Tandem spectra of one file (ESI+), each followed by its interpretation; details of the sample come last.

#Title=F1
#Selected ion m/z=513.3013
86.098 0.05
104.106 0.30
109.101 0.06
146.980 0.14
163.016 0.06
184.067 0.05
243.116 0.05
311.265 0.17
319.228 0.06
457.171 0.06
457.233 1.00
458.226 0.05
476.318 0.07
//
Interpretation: By mass alone: 104.106 C5H14NO+, 86.098 C5H12N+. Often a marker: 104.106 (choline); isomers are possible. Tentative formulas, best first: C22H45N2O11+ (84% of fragment height). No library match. It comes off at 369 s.

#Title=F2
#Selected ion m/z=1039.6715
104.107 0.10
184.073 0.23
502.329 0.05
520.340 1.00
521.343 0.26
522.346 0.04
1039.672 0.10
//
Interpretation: Ion formula probably C52H101N2O14P2+. Some main peaks are unassigned, so the spectrum may be mixed. It comes off at 381 s.

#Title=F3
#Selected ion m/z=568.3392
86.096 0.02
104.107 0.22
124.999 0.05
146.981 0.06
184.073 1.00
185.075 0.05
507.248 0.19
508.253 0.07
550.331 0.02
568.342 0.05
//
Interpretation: Probably LPC 22:6, C30H50NO7P, as [M+H]+. It comes off at 381 s.
Fragment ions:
- m/z 568.342 precursor
- m/z 184.073 C5H15NO4P+
- m/z 124.999 C2H6O4P+
- m/z 104.107 C5H14NO+

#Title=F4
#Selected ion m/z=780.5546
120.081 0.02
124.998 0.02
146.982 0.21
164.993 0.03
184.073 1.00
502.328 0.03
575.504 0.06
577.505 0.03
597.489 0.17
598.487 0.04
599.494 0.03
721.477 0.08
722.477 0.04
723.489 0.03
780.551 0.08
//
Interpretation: Ion formula probably C42H80NNaO8P+. It comes off at 384 s.
Fragment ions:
- m/z 780.551 precursor
- m/z 721.477 C39H71NaO8P+ (C3H9N lost)
- m/z 146.982 C2H5NaO4P+

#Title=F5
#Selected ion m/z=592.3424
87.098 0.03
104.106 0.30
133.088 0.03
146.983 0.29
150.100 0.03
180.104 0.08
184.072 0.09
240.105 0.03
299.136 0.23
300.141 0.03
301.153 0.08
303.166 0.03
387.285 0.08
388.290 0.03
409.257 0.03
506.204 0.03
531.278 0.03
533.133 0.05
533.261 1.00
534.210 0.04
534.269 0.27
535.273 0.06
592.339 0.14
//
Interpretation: A weak lead: LPC 22:5, C30H52NO7P, [M+Na]+. It comes off at 391 s.
Fragment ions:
- m/z 592.339 precursor
- m/z 533.261 C27H43NaO7P+ (C3H9N lost)
- m/z 299.136 C13H25NaO4P+
- m/z 104.106 C5H14NO+

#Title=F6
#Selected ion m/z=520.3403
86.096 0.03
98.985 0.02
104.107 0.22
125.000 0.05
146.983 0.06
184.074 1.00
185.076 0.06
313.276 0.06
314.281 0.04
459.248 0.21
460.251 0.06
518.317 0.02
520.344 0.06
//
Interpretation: A weak lead: LPC 18:2, C26H50NO7P, [M+H]+. It comes off at 391 s.
Fragment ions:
- m/z 520.344 precursor
- m/z 313.276 C19H37O3+
- m/z 146.983 C4H4O4P+
- m/z 125.000 C2H6O4P+
- m/z 104.107 C5H14NO+

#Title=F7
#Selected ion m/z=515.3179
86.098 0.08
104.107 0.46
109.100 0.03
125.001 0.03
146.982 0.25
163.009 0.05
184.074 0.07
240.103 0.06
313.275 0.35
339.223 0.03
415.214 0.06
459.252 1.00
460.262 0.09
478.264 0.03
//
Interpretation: Losses from the precursor: C4H8 to 459.252. By mass alone: 104.107 C5H14NO+. Often a marker: 104.107 (choline); isomers are possible. No formula scored well. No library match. It comes off at 397 s.

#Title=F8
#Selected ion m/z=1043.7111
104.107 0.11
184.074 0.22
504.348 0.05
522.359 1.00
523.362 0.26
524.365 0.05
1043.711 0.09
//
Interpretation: The ion is C52H105N2O14P2+. Some main peaks are unassigned, so the spectrum may be mixed. It comes off at 404 s.

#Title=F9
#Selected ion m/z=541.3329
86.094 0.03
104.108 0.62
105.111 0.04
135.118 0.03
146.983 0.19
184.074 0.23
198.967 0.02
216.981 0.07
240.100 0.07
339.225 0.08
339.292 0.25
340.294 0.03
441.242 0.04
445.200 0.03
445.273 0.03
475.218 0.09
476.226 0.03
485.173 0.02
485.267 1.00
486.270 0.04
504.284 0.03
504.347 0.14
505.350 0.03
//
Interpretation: Losses from the precursor: C4H8 to 485.267. By mass alone: 104.108 C5H14NO+. Often a marker: 104.108 (choline); isomers are possible. No formula scored well. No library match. It comes off at 405 s.

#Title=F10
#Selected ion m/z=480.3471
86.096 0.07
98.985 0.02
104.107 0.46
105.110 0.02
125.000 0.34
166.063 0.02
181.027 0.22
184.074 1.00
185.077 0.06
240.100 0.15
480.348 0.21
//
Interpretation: The ion is C24H51NO6P+. It comes off at 407 s.

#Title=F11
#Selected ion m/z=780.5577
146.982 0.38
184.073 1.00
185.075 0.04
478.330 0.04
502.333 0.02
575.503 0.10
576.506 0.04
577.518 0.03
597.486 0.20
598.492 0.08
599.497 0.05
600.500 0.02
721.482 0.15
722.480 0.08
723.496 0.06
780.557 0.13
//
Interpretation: Ion formula probably C42H80NNaO8P+. Class: Glycerophospholipids. It comes off at 410 s.
Fragment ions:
- m/z 780.557 precursor
- m/z 723.496 C39H73NaO8P+ (C3H7N lost)
- m/z 721.482 C39H71NaO8P+ (C3H9N lost)
- m/z 146.982 C2H5NaO4P+

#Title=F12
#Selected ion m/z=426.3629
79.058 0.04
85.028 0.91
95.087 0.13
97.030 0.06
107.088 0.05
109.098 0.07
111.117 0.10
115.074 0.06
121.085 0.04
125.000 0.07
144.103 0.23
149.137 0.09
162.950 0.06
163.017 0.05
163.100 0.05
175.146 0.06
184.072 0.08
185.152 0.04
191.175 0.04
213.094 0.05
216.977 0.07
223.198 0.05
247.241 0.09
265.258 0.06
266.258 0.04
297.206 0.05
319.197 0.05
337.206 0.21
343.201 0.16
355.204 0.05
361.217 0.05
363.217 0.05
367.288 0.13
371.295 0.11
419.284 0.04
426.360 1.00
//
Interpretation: The ion is C25H48NO4+. A better scan would help confirm this. It comes off at 411 s.
Fragment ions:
- m/z 426.360 precursor
- m/z 297.206 C17H29O4+
- m/z 247.241 C18H31+
- m/z 185.152 C11H21O2+
- m/z 175.146 C13H19+
- m/z 144.103 C7H14NO2+
- m/z 121.085 C5H13O3+
- m/z 115.074 C6H11O2+
- m/z 111.117 C8H15+
- m/z 97.030 C5H5O2+
- m/z 95.087 C7H11+
- m/z 85.028 C4H5O2+

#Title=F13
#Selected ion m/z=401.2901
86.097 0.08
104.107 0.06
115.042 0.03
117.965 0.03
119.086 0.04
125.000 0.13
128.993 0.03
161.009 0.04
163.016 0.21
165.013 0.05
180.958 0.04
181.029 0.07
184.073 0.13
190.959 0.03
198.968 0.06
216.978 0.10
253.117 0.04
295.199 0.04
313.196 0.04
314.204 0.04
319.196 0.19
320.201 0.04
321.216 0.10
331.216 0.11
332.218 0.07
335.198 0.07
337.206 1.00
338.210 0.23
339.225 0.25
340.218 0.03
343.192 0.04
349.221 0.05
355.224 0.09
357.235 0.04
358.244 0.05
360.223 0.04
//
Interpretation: By mass alone: 104.107 C5H14NO+, 86.097 C5H12N+. No formula scored well. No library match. It comes off at 419 s.

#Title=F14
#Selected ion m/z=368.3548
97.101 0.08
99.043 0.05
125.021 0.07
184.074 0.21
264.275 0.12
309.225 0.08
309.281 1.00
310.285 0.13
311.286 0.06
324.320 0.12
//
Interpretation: Ion C23H46NO2+, likely [M]+ of C23H46NO2; structure open. It comes off at 426 s.
Fragment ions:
- m/z 309.281 C20H37O2+ (C3H9N lost)
- m/z 99.043 C5H7O2+
- m/z 97.101 C7H13+

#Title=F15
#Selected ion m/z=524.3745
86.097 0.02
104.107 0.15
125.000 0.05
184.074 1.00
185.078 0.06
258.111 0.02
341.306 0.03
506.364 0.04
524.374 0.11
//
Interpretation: The ion is C26H55NO7P+. Class: Glycerophospholipids. A better scan would help confirm this. It comes off at 433 s.
Fragment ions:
- m/z 524.374 precursor
- m/z 125.000 C2H6O4P+
- m/z 104.107 C5H14NO+

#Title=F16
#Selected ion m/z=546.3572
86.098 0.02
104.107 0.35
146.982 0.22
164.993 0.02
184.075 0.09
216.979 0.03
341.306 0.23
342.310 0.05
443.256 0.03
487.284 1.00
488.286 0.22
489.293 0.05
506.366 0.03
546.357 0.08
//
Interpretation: A weak lead: LPC 18:0, C26H54NO7P, [M+Na]+. It comes off at 435 s.
Fragment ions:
- m/z 489.293 C23H47NaO7P+ (C3H7N lost)
- m/z 487.284 C23H45NaO7P+ (C3H9N lost)
- m/z 341.306 C21H41O3+
- m/z 104.107 C5H14NO+

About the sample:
Organism or sample type: Homo sapiens
Mass spectrometer: maXis
Material: plasma
Title: S aureus infection biomarkers
